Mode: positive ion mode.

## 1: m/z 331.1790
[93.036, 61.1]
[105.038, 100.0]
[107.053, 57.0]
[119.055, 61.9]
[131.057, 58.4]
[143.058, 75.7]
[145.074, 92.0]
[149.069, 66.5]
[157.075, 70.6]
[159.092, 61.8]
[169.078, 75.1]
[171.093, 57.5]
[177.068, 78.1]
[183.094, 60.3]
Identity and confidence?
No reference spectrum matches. No formula scored well. RT 3.1 min.

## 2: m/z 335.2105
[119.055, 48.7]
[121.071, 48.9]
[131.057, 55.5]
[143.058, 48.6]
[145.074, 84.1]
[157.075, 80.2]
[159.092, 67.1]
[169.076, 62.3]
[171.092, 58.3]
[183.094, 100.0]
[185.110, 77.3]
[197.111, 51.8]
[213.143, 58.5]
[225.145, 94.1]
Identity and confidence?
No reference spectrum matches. No formula scored well. RT 3.2 min.

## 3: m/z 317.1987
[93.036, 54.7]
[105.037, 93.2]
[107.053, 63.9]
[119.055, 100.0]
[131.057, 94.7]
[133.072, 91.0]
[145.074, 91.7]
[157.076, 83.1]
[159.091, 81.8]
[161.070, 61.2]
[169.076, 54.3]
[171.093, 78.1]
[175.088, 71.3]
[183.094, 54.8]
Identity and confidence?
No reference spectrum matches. No formula scored well. Small ions: 157.076 C10H9N2+. RT 3.0 min.

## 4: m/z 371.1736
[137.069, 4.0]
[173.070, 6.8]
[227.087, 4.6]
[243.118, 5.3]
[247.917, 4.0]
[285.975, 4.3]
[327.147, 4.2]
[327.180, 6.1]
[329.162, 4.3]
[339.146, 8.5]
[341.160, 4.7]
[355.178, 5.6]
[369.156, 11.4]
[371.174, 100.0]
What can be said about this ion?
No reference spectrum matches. No formula scored well. Precursor loses CH4O to 339.146, C2H2O to 329.162. RT 3.0 min.

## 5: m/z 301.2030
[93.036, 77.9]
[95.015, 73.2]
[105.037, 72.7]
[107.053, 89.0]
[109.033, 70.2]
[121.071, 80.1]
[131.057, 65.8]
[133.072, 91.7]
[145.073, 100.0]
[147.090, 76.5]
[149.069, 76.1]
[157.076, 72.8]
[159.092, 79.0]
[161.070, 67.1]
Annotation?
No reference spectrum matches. No formula scored well. Small ions: 157.076 C10H9N2+. RT 3.0 min.

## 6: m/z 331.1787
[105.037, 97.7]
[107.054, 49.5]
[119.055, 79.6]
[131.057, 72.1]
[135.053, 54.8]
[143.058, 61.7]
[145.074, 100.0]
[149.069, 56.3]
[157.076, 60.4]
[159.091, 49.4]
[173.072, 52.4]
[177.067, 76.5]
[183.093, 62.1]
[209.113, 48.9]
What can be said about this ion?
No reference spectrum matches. No formula scored well. Small ions: 157.076 C10H9N2+. RT 3.1 min.

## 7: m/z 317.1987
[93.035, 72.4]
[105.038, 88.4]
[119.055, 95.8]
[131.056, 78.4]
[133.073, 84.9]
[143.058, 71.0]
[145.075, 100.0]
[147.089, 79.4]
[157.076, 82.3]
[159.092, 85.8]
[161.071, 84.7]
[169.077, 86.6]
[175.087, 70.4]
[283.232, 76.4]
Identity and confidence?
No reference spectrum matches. No formula scored well. Small ions: 169.077 C11H9N2+, 157.076 C10H9N2+. RT 3.1 min.

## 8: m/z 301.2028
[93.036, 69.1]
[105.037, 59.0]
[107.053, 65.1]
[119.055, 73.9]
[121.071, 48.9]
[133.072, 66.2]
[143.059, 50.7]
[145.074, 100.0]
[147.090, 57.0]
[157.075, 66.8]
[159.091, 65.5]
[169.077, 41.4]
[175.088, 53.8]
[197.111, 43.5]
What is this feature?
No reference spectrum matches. No formula scored well. RT 3.2 min.

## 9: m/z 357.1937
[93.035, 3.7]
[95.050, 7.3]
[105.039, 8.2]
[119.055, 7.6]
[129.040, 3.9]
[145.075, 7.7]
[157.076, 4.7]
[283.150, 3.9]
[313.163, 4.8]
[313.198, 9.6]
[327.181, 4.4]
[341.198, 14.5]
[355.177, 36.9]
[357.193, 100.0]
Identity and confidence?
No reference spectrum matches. Tentative formulas, best first: C17H30N2O4P+ 0.30. Small ions: 157.076 C10H9N2+. RT 3.2 min.

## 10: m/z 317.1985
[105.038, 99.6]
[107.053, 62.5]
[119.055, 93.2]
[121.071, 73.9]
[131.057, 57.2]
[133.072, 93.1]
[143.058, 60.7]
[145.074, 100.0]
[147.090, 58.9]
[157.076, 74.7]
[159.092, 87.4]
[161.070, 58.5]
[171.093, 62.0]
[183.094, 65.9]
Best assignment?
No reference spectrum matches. No formula scored well. Small ions: 157.076 C10H9N2+. RT 3.2 min.

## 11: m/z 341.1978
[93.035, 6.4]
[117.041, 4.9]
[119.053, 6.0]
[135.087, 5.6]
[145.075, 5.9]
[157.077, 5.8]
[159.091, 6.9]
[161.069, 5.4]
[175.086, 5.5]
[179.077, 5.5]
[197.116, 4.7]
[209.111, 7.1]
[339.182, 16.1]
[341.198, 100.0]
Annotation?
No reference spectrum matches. No formula scored well. RT 3.2 min.

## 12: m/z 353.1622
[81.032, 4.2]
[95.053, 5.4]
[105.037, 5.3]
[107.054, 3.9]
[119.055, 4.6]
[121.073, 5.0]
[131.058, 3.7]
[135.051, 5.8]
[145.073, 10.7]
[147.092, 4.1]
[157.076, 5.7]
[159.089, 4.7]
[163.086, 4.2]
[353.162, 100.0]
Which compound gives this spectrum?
Best ion formula, uncertain: C19H21N4O3+. Estimated probability 0.64. RT 3.1 min.
Peak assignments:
81.032 C3H3N3+•
157.076 C10H9N2+ loss of C9H12N2O3
163.086 C9H11N2O+ loss of C10H10N2O2
353.162 precursor
Ranked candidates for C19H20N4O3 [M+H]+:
CNC(=O)Cn1nc(C2(O)CC2)c(Oc2ccc(C#N)cc2)c1C1CC1 (in silico) 0.11
CNC(=O)Cn1nc(C2CC2O)c(Oc2ccc(C#N)cc2)c1C1CC1 (in silico) 0.03
something else 0.86

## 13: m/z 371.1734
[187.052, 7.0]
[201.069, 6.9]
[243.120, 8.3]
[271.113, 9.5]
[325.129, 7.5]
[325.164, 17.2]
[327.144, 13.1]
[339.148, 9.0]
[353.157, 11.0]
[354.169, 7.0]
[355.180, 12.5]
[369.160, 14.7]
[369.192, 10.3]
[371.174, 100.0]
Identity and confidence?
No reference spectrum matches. No formula scored well. RT 3.1 min.

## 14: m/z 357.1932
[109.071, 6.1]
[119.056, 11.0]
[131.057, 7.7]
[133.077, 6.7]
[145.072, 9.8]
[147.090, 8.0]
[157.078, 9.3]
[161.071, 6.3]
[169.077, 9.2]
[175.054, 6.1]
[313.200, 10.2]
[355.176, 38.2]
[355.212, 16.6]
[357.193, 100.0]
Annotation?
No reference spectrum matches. No formula scored well. Small ions: 169.077 C11H9N2+. RT 3.0 min.

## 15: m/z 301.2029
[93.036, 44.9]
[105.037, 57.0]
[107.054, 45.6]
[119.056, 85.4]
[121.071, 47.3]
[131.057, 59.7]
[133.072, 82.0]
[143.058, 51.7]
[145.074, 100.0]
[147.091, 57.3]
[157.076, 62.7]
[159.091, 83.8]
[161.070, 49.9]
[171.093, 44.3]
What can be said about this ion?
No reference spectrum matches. No formula scored well. Small ions: 157.076 C10H9N2+. RT 3.2 min.

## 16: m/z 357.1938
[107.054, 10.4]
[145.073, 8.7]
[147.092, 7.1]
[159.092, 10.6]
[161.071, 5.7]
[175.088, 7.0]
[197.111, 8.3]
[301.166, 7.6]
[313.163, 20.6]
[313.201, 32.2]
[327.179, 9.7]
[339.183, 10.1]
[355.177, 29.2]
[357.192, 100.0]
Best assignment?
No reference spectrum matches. No formula scored well. Precursor loses H2O to 339.183. RT 3.2 min.

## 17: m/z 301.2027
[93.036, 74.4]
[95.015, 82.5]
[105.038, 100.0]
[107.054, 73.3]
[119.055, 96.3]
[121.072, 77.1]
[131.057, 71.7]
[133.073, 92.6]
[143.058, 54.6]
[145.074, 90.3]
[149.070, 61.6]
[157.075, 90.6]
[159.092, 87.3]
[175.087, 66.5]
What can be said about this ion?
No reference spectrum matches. No formula scored well. RT 3.1 min.

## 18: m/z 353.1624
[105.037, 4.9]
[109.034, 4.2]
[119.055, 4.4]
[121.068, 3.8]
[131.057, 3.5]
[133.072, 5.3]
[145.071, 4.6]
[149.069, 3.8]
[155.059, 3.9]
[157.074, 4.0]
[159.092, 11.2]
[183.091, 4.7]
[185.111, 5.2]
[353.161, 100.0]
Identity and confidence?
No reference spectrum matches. No formula scored well. RT 3.1 min.

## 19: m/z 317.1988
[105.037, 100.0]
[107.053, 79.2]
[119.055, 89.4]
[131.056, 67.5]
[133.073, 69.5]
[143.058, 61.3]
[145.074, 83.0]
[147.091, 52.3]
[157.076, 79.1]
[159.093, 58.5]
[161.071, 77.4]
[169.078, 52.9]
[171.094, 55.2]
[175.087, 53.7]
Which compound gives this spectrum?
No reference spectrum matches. No formula scored well. Small ions: 157.076 C10H9N2+. RT 3.0 min.

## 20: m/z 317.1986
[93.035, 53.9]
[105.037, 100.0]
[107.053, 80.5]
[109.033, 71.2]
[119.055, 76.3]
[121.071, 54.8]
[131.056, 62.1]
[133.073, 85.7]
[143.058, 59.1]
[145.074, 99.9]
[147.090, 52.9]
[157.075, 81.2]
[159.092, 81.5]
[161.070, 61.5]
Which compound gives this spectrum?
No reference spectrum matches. No formula scored well. RT 3.2 min.

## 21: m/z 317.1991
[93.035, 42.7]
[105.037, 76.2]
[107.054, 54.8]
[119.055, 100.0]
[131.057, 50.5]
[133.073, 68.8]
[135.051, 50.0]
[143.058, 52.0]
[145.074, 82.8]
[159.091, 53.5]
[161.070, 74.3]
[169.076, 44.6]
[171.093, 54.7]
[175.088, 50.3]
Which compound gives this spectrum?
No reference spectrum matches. No formula scored well. RT 3.0 min.

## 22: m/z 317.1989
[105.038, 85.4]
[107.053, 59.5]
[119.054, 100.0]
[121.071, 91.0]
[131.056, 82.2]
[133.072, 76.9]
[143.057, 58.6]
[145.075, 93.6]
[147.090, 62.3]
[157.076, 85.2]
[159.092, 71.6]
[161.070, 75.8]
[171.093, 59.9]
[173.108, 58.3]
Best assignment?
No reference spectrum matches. No formula scored well. Small ions: 173.108 C11H13N2+, 157.076 C10H9N2+. RT 3.1 min.

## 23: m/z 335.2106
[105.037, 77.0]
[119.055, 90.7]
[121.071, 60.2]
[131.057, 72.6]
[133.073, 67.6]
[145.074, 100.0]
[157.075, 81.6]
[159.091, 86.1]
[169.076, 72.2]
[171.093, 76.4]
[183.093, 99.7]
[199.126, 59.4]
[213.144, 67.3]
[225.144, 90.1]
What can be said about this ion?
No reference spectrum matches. No formula scored well. RT 3.2 min.

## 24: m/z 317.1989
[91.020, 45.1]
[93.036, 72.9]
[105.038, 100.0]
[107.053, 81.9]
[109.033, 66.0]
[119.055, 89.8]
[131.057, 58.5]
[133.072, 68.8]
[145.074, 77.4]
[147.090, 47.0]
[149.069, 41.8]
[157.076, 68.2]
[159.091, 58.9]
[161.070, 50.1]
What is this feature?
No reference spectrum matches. No formula scored well. Small ions: 157.076 C10H9N2+. RT 3.3 min.

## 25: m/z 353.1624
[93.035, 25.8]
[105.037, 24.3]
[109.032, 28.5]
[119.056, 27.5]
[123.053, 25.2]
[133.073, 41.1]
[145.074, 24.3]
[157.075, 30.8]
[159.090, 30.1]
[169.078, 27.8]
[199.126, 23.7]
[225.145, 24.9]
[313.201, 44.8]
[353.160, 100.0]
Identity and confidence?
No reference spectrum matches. No formula scored well. RT 3.2 min.

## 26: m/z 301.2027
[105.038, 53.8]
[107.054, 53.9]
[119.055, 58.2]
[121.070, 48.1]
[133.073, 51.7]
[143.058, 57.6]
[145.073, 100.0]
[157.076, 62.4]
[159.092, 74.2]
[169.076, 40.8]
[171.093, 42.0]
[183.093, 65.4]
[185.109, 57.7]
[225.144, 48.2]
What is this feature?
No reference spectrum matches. No formula scored well. Small ions: 157.076 C10H9N2+. RT 3.1 min.

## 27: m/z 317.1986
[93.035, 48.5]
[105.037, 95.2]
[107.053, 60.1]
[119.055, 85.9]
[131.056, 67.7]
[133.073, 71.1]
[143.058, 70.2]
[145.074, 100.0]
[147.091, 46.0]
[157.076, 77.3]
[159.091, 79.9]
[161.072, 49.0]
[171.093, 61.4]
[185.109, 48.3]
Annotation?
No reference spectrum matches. No formula scored well. Small ions: 157.076 C10H9N2+. RT 3.1 min.

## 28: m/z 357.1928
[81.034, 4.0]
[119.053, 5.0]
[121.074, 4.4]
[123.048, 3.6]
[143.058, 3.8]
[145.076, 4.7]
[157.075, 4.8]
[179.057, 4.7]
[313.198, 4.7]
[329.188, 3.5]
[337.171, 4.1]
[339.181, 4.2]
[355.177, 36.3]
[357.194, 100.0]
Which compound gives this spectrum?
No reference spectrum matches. Tentative formulas, best first: C19H25N4O3+ 0.20. Precursor loses H2O to 339.181. Small ions: 81.034 C5H5O+. RT 3.0 min.

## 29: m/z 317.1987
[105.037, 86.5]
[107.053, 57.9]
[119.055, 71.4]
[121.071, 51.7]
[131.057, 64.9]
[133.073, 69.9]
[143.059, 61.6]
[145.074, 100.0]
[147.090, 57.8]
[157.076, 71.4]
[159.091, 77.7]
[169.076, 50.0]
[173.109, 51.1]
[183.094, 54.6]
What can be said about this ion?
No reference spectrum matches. No formula scored well. Small ions: 157.076 C10H9N2+. RT 3.2 min.

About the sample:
Species: Sarcophyton glaucum
Acquired on: maXis
Study design: Soft coral Sarcophyton colonies were collected at many reef sites and extracted for untargeted LC-MS/MS metabolomics. The design allows comparison of chemistry between two species and between genetic clades of S. glaucum.
Run details: material: soft coral tissue, dried; method: C18 reverse phase, ESI positive, maXis; genotype: clade D; latitude and longitude as deposited: 7.08 N, 134.26 E; extract: dichloromethane-methanol (1:1)
Data set: Sarcophyton coral samples from Palau
